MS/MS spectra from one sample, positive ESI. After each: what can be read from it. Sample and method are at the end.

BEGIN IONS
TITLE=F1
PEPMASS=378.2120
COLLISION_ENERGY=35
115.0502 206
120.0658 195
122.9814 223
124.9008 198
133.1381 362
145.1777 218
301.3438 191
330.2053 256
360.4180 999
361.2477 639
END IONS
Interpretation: Not annotated. It comes off at 5052 s.

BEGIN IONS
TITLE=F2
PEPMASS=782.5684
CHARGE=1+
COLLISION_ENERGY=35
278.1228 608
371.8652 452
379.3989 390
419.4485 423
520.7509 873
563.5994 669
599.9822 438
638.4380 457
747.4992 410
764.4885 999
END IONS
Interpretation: Tentative composition C44H81NO8P+. Some main peaks are unassigned, so the spectrum may be mixed. It comes off at 5054 s.

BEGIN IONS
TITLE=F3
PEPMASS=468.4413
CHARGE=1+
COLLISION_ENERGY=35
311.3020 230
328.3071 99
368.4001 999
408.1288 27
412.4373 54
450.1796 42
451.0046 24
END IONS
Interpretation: Tentative formulas, best first: C29H58NO3+, score 0.34. It comes off at 5067 s.

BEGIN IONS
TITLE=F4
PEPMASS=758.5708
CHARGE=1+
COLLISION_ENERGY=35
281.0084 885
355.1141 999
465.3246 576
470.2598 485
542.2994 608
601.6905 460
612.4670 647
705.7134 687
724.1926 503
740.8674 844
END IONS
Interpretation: Tentative composition C42H81NO8P+. This scan alone may not settle the call. Some main peaks are unassigned, so the spectrum may be mixed. It comes off at 5068 s.

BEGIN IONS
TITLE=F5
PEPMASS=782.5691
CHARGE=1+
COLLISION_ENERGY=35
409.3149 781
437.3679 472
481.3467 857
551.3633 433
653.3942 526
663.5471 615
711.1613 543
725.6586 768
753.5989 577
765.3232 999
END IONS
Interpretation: Tentative composition C44H81NO8P+. Some main peaks are unassigned, so the spectrum may be mixed. It comes off at 5070 s.

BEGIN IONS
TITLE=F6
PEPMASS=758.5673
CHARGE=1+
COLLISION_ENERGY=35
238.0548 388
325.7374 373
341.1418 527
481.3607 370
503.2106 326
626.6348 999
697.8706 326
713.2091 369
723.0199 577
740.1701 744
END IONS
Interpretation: Tentative composition C42H81NO8P+. This scan alone may not settle the call. Some main peaks are unassigned, so the spectrum may be mixed. It comes off at 5070 s.

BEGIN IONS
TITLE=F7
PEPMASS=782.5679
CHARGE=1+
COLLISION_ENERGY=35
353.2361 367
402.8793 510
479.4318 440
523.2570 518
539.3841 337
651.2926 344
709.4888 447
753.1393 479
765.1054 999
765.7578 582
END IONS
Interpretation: Tentative composition C44H81NO8P+. This scan alone may not settle the call. Some main peaks are unassigned, so the spectrum may be mixed. It comes off at 5072 s.

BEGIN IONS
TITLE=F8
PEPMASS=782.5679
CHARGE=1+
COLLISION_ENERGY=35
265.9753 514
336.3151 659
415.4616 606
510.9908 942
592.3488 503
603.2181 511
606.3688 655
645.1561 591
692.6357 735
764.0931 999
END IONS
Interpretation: Tentative composition C44H81NO8P+. Some main peaks are unassigned, so the spectrum may be mixed. It comes off at 5076 s.

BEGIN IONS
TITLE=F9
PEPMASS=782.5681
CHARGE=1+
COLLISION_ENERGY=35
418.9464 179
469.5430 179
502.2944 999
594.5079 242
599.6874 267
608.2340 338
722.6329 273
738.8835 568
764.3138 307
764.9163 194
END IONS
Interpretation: Probably PC 36:4, C44H80NO8P, as [M+H]+. Some main peaks are unassigned, so the spectrum may be mixed. It comes off at 5078 s.

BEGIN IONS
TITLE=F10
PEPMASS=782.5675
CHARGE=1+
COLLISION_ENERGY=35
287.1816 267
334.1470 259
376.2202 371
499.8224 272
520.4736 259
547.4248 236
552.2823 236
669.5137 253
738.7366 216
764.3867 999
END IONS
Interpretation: Tentative composition C44H81NO8P+. This scan alone may not settle the call. Some main peaks are unassigned, so the spectrum may be mixed. It comes off at 5080 s.

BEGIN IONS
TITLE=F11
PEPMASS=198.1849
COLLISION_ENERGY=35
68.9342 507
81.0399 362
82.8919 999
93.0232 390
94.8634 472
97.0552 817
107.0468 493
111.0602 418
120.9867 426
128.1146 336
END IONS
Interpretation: Tentative composition C12H24NO+. Some main peaks are unassigned, so the spectrum may be mixed. It comes off at 5081 s.

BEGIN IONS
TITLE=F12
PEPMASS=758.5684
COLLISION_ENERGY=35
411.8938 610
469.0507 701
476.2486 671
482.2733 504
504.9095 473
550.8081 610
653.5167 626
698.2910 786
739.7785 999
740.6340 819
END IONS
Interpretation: Likely formula C42H80NO8P ([M+H]+, ion C42H81NO8P+). Some main peaks are unassigned, so the spectrum may be mixed. It comes off at 5094 s.

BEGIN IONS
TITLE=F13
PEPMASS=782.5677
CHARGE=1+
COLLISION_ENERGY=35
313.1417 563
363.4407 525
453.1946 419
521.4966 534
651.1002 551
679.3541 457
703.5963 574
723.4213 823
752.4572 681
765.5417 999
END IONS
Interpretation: Tentative composition C44H81NO8P+. This scan alone may not settle the call. Some main peaks are unassigned, so the spectrum may be mixed. It comes off at 5096 s.

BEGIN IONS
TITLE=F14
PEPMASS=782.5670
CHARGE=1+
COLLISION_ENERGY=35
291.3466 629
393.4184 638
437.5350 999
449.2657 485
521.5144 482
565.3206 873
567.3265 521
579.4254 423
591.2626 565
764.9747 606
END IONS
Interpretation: Tentative composition C44H81NO8P+. This scan alone may not settle the call. Some main peaks are unassigned, so the spectrum may be mixed. It comes off at 5098 s.

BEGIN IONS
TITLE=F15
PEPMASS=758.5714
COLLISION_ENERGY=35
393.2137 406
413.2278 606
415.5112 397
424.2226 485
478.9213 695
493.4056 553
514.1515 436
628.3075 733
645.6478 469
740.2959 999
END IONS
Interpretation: Tentative composition C42H81NO8P+. This scan alone may not settle the call. Some main peaks are unassigned, so the spectrum may be mixed. It comes off at 5099 s.

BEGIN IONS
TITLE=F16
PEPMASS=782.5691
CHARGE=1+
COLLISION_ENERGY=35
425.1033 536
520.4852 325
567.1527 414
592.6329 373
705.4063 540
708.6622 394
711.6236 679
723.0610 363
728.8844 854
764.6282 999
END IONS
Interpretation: Tentative composition C44H81NO8P+. Some main peaks are unassigned, so the spectrum may be mixed. It comes off at 5102 s.

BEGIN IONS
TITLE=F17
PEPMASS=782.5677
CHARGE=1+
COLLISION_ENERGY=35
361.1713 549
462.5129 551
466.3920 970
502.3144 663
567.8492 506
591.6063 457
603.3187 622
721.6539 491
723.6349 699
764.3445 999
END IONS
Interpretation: Tentative composition C44H81NO8P+. This scan alone may not settle the call. Some main peaks are unassigned, so the spectrum may be mixed. It comes off at 5104 s.

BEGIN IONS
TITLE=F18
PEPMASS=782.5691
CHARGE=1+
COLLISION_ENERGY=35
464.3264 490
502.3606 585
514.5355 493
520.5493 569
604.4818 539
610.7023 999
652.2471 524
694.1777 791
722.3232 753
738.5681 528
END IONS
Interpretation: Tentative composition C44H81NO8P+. This scan alone may not settle the call. Some main peaks are unassigned, so the spectrum may be mixed. It comes off at 5106 s.

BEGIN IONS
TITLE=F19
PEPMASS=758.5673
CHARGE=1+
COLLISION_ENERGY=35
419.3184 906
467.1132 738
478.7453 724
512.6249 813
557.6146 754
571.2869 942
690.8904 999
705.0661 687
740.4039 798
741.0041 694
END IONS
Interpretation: Tentative composition C42H81NO8P+. This scan alone may not settle the call. Some main peaks are unassigned, so the spectrum may be mixed. It comes off at 5121 s.

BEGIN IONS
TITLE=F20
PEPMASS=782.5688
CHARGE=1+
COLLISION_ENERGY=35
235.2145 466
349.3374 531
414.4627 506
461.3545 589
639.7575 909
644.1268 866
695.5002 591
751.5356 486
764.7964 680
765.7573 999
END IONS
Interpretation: Tentative composition C44H81NO8P+. This scan alone may not settle the call. Some main peaks are unassigned, so the spectrum may be mixed. It comes off at 5122 s.

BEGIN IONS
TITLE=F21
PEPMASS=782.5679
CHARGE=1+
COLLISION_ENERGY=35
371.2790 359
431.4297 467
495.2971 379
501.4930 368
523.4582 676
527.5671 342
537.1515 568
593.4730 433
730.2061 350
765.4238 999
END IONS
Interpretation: Tentative composition C44H81NO8P+. It comes off at 5125 s.

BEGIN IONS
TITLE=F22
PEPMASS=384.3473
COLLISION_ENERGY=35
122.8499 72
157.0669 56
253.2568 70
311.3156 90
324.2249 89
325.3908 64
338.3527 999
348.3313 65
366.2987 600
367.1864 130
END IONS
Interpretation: Tentative composition C23H46NO3+. It comes off at 5125 s.

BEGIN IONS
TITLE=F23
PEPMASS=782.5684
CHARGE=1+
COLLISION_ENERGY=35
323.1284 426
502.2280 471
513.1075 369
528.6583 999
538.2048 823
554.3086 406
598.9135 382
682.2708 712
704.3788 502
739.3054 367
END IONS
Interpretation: Tentative composition C44H81NO8P+. This scan alone may not settle the call. Some main peaks are unassigned, so the spectrum may be mixed. It comes off at 5128 s.

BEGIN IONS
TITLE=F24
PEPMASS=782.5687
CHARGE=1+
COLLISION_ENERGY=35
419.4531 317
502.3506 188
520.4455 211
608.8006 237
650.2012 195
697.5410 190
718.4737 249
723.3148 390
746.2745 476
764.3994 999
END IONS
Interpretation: Tentative composition C44H81NO8P+. Some main peaks are unassigned, so the spectrum may be mixed. It comes off at 5131 s.

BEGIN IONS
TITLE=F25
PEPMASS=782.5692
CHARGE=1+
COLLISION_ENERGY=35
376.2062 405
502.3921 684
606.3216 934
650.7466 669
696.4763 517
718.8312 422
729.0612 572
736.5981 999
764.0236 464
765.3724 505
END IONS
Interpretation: Tentative composition C44H81NO8P+. Some main peaks are unassigned, so the spectrum may be mixed. It comes off at 5133 s.

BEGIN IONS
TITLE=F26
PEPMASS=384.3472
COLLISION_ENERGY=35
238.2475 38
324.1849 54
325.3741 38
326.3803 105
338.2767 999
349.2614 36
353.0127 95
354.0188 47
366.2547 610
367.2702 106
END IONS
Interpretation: Tentative composition C23H46NO3+. Some main peaks are unassigned, so the spectrum may be mixed. It comes off at 5133 s.

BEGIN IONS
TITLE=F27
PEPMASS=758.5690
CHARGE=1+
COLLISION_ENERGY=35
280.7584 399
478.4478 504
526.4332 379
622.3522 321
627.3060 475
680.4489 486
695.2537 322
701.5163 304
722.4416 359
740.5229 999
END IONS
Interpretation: Tentative composition C42H81NO8P+. Some main peaks are unassigned, so the spectrum may be mixed. It comes off at 5134 s.

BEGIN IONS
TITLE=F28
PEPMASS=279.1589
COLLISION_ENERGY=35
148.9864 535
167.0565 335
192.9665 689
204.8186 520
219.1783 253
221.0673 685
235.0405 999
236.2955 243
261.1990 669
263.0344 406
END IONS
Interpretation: Unknown. It comes off at 5147 s.

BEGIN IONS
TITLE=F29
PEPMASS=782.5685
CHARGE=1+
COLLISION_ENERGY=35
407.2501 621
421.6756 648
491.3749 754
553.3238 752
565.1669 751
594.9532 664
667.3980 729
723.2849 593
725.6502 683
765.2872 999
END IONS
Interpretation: Tentative composition C44H81NO8P+. Some main peaks are unassigned, so the spectrum may be mixed. It comes off at 5148 s.

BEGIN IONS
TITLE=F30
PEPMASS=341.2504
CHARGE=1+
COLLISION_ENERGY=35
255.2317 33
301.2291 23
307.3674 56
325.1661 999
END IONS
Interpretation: Tentative composition C20H37O2S+. This scan alone may not settle the call. Some main peaks are unassigned, so the spectrum may be mixed. It comes off at 5148 s.

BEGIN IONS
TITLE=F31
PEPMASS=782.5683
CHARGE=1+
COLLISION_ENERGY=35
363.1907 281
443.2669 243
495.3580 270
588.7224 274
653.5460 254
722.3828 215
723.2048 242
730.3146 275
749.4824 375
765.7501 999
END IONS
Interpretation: Tentative composition C44H81NO8P+. This scan alone may not settle the call. Some main peaks are unassigned, so the spectrum may be mixed. It comes off at 5150 s.

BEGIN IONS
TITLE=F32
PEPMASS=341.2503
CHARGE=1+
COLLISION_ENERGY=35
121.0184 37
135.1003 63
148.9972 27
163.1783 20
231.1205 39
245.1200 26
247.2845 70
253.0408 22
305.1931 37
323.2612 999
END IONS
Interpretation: Tentative composition C20H37O2S+. This scan alone may not settle the call. Some main peaks are unassigned, so the spectrum may be mixed. It comes off at 5153 s.

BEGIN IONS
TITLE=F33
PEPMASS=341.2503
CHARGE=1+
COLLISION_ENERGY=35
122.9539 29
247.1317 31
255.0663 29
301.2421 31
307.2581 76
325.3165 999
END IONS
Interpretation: Tentative composition C20H37O2S+. This scan alone may not settle the call. Some main peaks are unassigned, so the spectrum may be mixed. It comes off at 5153 s.

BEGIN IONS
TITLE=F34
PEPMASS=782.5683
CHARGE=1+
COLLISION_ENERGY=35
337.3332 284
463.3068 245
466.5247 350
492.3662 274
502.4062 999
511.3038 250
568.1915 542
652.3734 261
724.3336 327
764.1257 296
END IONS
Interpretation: Tentative composition C44H81NO8P+. This scan alone may not settle the call. It comes off at 5155 s.

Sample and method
Instrument: LTQ-FT (Thermo Fisher Scientific)
Run details: a blank or control run
Project: LC-MS analysis of parsley
